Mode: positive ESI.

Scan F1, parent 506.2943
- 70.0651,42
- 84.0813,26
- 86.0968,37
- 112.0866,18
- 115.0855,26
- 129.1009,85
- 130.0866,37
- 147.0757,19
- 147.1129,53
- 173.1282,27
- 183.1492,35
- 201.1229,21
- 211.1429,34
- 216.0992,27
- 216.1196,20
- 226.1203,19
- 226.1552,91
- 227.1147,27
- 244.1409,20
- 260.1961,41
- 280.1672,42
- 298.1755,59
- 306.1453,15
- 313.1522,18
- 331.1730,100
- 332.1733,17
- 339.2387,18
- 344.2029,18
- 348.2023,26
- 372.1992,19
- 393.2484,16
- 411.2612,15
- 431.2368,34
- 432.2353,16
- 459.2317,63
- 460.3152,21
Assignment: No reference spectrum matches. No formula scored well. Low-mass fragments fit 173.1282 C8H17N2O2+, 147.1129 C6H15N2O2+, 147.0757 C5H11N2O3+, 130.0866 C6H12NO2+, 112.0866 C5H10N3+, 86.0968 C5H12N+, 84.0813 C5H10N+, 70.0651 C4H8N+. RT 3.9 min.

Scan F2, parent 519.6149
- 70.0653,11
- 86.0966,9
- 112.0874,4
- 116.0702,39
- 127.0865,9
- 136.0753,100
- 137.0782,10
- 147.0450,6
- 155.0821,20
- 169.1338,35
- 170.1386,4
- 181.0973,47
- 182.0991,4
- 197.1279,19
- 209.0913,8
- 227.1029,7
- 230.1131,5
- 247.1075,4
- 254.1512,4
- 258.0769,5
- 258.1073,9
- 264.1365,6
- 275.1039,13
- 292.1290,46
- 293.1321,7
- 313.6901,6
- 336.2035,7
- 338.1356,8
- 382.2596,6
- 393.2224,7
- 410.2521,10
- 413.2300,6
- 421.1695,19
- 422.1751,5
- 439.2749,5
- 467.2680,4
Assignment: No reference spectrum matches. No formula scored well. Low-mass fragments fit 169.1338 C9H17N2O+, 136.0753 C8H10NO+, 127.0865 C6H11N2O+, 116.0702 C5H10NO2+, 86.0966 C5H12N+, 70.0653 C4H8N+. RT 4.3 min.

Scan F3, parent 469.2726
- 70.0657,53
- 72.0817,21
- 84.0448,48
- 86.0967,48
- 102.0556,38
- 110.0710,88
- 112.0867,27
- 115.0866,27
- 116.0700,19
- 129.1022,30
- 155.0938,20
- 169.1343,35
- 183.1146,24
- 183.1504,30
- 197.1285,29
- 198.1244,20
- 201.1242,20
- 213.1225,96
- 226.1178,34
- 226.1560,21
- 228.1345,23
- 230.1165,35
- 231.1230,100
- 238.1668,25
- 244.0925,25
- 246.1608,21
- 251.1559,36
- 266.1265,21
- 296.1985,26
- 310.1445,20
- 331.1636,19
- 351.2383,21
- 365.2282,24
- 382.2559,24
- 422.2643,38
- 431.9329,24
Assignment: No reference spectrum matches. No formula scored well. Low-mass fragments fit 129.1022 C6H13N2O+, 116.0700 C5H10NO2+, 115.0866 C5H11N2O+, 112.0867 C5H10N3+, 110.0710 C5H8N3+, 102.0556 C4H8NO2+, 86.0967 C5H12N+, 84.0448 C4H6NO+, 70.0657 C4H8N+. RT 3.7 min.

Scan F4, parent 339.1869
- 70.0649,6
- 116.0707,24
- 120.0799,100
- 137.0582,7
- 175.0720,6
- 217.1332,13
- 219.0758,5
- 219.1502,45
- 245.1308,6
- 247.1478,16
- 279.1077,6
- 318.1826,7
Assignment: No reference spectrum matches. No formula scored well. Low-mass fragments fit 116.0707 C5H10NO2+, 70.0649 C4H8N+. RT 4.4 min.

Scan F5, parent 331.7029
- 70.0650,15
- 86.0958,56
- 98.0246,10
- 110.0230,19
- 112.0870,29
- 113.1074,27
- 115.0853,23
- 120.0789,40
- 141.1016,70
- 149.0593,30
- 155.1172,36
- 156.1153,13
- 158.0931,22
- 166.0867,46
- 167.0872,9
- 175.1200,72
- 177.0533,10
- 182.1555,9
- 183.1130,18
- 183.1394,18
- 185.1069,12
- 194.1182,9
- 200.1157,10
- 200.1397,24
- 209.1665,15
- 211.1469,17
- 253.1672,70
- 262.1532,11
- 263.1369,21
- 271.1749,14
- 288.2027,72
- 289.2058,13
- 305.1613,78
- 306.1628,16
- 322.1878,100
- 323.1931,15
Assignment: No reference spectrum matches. No formula scored well. Low-mass fragments fit 113.1074 C6H13N2+, 112.0870 C5H10N3+, 110.0230 C5H4NO2+, 86.0958 C5H12N+, 70.0650 C4H8N+. RT 4.0 min.

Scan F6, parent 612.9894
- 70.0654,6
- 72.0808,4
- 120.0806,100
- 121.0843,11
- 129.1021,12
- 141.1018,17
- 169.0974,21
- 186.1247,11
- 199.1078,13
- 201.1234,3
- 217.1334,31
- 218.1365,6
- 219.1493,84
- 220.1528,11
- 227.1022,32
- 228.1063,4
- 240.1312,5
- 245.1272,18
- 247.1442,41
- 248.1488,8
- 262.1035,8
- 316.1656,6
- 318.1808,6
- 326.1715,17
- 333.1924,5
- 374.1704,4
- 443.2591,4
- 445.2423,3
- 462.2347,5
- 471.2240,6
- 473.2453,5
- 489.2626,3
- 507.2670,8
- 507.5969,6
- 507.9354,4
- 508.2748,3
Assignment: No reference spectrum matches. No formula scored well. Low-mass fragments fit 169.0974 C8H13N2O2+, 129.1021 C6H13N2O+, 120.0806 C8H10N+, 70.0654 C4H8N+. RT 4.3 min.

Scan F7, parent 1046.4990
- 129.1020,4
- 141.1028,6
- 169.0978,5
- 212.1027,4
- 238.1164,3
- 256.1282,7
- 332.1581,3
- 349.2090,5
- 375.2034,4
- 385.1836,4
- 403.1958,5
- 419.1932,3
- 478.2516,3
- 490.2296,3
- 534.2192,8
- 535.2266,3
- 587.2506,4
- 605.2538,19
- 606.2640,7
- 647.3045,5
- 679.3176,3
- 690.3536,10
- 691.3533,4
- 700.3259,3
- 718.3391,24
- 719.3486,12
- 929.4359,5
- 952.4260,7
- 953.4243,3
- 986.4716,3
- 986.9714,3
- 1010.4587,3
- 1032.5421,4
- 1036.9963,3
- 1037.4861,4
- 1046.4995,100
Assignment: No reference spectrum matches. No formula scored well. Low-mass fragments fit 141.1028 C7H13N2O+, 129.1020 C6H13N2O+. RT 4.0 min.

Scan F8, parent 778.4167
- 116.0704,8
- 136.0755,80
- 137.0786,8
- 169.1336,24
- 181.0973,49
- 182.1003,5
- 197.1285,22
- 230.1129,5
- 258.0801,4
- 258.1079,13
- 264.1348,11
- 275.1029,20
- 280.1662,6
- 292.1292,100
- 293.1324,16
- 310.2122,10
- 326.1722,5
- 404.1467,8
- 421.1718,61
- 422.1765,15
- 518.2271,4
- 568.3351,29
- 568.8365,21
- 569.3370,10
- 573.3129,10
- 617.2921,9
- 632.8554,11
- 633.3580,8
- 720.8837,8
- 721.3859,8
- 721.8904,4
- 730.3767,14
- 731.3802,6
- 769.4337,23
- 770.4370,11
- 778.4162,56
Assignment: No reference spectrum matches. No formula scored well. Low-mass fragments fit 169.1336 C9H17N2O+, 136.0755 C8H10NO+, 116.0704 C5H10NO2+. RT 4.3 min.

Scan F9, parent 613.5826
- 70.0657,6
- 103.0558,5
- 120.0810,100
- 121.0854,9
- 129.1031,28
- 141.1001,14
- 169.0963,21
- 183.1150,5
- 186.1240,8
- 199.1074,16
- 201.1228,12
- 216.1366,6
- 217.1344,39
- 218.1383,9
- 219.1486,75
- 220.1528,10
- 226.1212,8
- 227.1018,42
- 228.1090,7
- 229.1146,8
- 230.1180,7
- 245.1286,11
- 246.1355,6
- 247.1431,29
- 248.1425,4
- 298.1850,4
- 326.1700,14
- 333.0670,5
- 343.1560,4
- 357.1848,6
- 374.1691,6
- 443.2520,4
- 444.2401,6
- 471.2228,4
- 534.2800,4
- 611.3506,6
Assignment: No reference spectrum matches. No formula scored well. Low-mass fragments fit 120.0810 C8H10N+, 70.0657 C4H8N+. RT 4.4 min.

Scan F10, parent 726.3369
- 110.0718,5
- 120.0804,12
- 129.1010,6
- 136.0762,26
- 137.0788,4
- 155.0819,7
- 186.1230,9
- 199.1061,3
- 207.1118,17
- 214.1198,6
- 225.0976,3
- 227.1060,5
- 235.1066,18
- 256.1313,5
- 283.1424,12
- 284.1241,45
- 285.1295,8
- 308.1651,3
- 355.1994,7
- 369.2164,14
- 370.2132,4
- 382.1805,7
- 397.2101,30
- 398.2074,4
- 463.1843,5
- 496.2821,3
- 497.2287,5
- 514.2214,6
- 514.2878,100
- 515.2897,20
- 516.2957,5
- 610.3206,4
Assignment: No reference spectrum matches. No formula scored well. Low-mass fragments fit 155.0819 C7H11N2O2+, 136.0762 C8H10NO+, 120.0804 C8H10N+. RT 3.7 min.

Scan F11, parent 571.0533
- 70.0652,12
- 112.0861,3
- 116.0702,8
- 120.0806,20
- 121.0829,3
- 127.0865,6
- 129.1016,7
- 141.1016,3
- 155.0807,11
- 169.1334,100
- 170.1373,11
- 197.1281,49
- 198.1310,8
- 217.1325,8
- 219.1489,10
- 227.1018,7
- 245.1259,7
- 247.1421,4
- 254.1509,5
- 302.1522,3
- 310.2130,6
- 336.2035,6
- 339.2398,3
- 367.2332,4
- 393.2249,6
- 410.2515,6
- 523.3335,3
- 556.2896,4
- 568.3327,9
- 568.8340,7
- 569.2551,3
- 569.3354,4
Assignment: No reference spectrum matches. Candidate ion formulas, none certain: C17H19N2O20+ (68% of fragment height). Low-mass fragments fit 169.1334 C9H17N2O+, 127.0865 C6H11N2O+, 120.0806 C8H10N+, 116.0702 C5H10NO2+, 70.0652 C4H8N+. RT 4.2 min.

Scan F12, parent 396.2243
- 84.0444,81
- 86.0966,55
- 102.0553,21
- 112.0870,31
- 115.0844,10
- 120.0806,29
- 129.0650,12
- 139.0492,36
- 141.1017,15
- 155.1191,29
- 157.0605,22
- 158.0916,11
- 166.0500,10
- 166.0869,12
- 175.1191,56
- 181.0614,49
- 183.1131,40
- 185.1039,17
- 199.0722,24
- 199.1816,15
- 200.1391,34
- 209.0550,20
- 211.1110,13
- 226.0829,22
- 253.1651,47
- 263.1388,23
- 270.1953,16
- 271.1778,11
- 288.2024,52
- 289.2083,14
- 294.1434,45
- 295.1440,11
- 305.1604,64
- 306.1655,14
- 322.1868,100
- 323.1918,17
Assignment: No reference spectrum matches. Candidate ion formulas, none certain: C18H30N5O5+ (92% of fragment height). Mass differences fit C3H9NO2 to 305.1604. Low-mass fragments fit 166.0869 C9H12NO2+, 157.0605 C6H9N2O3+, 120.0806 C8H10N+, 112.0870 C5H10N3+, 102.0553 C4H8NO2+, 86.0966 C5H12N+, 84.0444 C4H6NO+. RT 4.0 min.

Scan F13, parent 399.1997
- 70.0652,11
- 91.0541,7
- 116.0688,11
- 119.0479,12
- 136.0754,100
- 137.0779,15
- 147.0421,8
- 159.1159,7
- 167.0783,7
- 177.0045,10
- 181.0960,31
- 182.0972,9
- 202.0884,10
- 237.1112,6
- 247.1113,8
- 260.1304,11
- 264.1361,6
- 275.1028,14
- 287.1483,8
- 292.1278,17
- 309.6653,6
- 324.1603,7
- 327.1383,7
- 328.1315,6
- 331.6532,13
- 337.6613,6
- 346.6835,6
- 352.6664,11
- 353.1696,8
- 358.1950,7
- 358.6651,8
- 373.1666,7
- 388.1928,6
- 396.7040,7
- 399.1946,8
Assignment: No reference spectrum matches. No formula scored well. Low-mass fragments fit 136.0754 C8H10NO+, 91.0541 C7H7+, 70.0652 C4H8N+. RT 4.3 min.

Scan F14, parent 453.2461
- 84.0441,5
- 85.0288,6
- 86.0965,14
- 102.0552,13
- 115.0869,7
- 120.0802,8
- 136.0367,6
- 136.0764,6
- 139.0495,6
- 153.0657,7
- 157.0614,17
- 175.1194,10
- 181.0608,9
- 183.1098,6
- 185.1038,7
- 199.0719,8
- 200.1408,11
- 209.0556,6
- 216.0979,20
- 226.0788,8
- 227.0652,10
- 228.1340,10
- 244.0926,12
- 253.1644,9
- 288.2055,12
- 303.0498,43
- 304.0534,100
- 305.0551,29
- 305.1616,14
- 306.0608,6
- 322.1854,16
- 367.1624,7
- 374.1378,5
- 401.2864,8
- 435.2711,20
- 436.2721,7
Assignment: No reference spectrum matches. No formula scored well. Low-mass fragments fit 153.0657 C7H9N2O2+, 139.0495 C6H7N2O2+, 120.0802 C8H10N+, 115.0869 C5H11N2O+, 102.0552 C4H8NO2+, 86.0965 C5H12N+, 85.0288 C4H5O2+, 84.0441 C4H6NO+. RT 4.0 min.

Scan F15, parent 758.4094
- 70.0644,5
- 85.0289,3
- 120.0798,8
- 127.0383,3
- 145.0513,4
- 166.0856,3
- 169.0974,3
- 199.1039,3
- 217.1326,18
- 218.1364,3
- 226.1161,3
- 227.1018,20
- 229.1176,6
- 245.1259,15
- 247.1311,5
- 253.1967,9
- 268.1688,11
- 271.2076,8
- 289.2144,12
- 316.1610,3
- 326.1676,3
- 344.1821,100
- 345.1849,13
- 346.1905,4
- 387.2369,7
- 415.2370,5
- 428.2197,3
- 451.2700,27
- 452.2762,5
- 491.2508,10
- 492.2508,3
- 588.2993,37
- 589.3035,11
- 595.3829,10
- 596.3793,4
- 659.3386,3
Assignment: C37H56N7O10+; most likely C37H55N7O10 as [M+H]+. No structure assigned. Likely class: Carboxylic acids and derivatives. RT 4.2 min.
Structure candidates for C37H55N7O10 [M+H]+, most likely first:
  CC(NC(=O)C(N)C(C)C)C(=O)N1CCCC1C(=O)NC(Cc1ccccc1)C(=O)N1CCCC1C(=O)NC(CCC(=O)O)C(=O)NC(C(=O)O)C(C)C (in silico): 0.22
  something else: 0.78
Annotated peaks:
  588.2993 C24H42N7O10+ (loss of C13H14)
  491.2508 C24H35N4O7+
  415.2370 C27H31N2O2+
  387.2369 C20H35O7+
  268.1688 C18H22NO+
  229.1176 C10H17N2O4+
  227.1018 C10H15N2O4+
  217.1326 C13H17N2O+
  120.0798 C8H10N+
  70.0644 C4H8N+

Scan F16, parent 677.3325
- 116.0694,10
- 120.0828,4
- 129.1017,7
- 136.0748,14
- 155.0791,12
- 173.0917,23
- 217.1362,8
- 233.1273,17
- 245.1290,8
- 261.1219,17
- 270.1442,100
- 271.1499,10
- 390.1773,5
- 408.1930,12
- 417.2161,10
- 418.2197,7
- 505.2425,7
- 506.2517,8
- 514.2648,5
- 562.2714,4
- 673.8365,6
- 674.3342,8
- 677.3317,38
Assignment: Likely NC(Cc1ccc(O)cc1)C(=O)N1CCCC1C(=O)NC(Cc1ccccc1)C(=O)N1CCCC1C(=O)NCC(=O)N1CCCC1C(=O)O or a close isomer (C35H44N6O8, [M+H]+). RT 4.0 min.
Structure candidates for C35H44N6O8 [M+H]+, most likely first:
  NC(Cc1ccc(O)cc1)C(=O)N1CCCC1C(=O)NC(Cc1ccccc1)C(=O)N1CCCC1C(=O)NCC(=O)N1CCCC1C(=O)O: 0.72
  something else: 0.28
Annotated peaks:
  677.3317 C35H45N6O8+ precursor
  514.2648 C26H36N5O6+ (loss of C9H9NO2)
  505.2425 C28H33N4O5+ (loss of C7H12N2O3)
  418.2197 C18H32N3O8+
  417.2161 C26H29N2O3+
  390.1773 C18H24N5O5+
  270.1442 C12H20N3O4+
  261.1219 C12H15N5O2+•
  245.1290 C14H17N2O2+
  173.0917 C7H13N2O3+
  155.0791 C5H9N5O+•
  136.0748 C8H10NO+
  129.1017 C6H13N2O+

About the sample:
Source given for the study: food metagenome
Acquired on: maXis
Method: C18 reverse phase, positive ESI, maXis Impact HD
Material: food
Extract: ethanol-water
Data set: GFOP - Food - Plate1-26;28
Accession: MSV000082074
